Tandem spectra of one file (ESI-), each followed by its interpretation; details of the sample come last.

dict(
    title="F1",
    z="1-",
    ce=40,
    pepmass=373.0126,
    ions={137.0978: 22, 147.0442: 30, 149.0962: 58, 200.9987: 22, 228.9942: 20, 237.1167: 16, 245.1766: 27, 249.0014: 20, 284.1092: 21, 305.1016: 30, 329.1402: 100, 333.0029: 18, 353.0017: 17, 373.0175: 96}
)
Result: Formula: undetermined. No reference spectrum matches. The spectrum may be mixed. Retention 345 s.

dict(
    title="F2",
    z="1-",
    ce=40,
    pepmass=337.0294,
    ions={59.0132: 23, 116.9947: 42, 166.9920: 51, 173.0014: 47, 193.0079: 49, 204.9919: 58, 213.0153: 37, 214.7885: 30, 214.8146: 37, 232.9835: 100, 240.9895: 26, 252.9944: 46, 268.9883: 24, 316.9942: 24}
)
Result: Formula: undetermined. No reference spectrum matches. The spectrum may be mixed. Retention 345 s.

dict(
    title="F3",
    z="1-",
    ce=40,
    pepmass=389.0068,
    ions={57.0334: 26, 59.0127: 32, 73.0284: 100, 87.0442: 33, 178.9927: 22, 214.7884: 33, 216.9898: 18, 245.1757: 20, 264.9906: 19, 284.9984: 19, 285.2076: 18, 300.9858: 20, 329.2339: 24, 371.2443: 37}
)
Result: Formula: undetermined. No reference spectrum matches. The spectrum may be mixed. Retention 345 s.

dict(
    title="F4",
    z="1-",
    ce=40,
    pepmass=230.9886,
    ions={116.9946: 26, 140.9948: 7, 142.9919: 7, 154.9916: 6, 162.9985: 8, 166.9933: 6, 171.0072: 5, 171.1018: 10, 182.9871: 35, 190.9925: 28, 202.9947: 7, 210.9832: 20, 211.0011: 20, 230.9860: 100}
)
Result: Formula: undetermined. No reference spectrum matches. Retention 345 s.

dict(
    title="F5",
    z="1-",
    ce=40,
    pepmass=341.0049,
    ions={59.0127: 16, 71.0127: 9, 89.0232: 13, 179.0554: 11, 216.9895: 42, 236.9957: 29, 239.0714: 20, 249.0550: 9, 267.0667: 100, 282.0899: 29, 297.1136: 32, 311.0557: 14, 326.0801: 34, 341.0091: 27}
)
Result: Formula: undetermined. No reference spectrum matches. The spectrum may be mixed. Retention 345 s.

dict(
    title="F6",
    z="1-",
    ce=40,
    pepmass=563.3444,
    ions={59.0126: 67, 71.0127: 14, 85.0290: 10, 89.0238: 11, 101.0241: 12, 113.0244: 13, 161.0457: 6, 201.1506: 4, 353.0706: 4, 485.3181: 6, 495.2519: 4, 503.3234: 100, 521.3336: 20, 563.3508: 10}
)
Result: Tentative composition C28H51O11-. This ion alone may not settle the call. Retention 345 s.

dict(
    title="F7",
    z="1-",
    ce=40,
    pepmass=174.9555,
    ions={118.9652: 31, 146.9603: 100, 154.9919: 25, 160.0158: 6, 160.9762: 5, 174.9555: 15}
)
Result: Likely inorganic or metal-containing ion. (p = 0.80). Retention 346 s.

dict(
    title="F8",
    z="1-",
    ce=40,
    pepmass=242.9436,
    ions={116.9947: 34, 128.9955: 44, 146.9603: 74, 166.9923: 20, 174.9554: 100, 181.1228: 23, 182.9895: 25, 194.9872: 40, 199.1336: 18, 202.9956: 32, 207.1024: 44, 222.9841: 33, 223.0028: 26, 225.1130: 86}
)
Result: Formula: undetermined. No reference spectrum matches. The spectrum may be mixed. Retention 346 s.

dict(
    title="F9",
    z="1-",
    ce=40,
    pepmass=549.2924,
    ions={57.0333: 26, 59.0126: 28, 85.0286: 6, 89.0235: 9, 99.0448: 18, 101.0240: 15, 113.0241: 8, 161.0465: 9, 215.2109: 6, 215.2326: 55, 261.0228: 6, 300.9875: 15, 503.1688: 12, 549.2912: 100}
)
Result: Formula: undetermined. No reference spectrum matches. Retention 346 s.

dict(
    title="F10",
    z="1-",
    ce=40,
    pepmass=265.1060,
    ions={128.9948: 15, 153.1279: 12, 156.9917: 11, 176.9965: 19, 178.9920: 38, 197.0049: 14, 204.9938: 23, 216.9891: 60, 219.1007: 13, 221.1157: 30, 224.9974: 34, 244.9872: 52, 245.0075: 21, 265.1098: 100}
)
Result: Neutral losses: CO2 to 221.1157. Formula: undetermined. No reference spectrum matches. The spectrum may be mixed. Retention 346 s.

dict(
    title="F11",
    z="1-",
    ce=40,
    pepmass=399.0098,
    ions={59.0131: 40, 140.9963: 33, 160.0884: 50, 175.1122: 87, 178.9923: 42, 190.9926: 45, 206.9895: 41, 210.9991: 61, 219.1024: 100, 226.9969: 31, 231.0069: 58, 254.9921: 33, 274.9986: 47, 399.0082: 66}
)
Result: Formula: undetermined. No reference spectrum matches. The spectrum may be mixed. Retention 347 s.

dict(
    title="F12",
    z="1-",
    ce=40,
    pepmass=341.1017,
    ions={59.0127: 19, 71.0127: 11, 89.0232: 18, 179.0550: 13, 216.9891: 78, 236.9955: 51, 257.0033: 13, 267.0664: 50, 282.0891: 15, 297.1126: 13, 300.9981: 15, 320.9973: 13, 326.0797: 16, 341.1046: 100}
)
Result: Formula: undetermined. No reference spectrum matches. The spectrum may be mixed. Retention 347 s.

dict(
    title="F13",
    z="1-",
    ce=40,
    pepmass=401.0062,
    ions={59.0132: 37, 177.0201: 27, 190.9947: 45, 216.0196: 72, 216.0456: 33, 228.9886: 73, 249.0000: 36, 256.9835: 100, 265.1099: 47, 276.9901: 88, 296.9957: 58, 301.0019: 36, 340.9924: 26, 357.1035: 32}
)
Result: Formula: undetermined. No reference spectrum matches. The spectrum may be mixed. Retention 347 s.

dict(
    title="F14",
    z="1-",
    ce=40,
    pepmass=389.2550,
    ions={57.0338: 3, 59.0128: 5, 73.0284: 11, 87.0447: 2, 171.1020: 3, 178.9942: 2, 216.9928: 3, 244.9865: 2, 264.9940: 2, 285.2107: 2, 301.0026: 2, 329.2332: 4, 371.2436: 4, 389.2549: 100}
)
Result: Tentative formulas, best first: C21H33N4O3- (score 0.15, explains 61%). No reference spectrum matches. Retention 347 s.

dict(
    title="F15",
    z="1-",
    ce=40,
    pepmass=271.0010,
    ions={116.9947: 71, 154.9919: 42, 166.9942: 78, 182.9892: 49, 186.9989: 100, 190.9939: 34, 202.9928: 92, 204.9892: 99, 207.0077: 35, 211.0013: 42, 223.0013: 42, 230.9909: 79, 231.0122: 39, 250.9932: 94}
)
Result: Neutral losses: HF to 250.9932. Formula: undetermined. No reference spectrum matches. The spectrum may be mixed. Retention 347 s.

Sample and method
Sample origin: Triticum aestivum
Acquired on: Thermo Q Exactive HF-X Orbitrap
Material: grain
Extract: 80% methanol
Strain: Zhengmai 7698
Method: negative polarity, C18
Sample: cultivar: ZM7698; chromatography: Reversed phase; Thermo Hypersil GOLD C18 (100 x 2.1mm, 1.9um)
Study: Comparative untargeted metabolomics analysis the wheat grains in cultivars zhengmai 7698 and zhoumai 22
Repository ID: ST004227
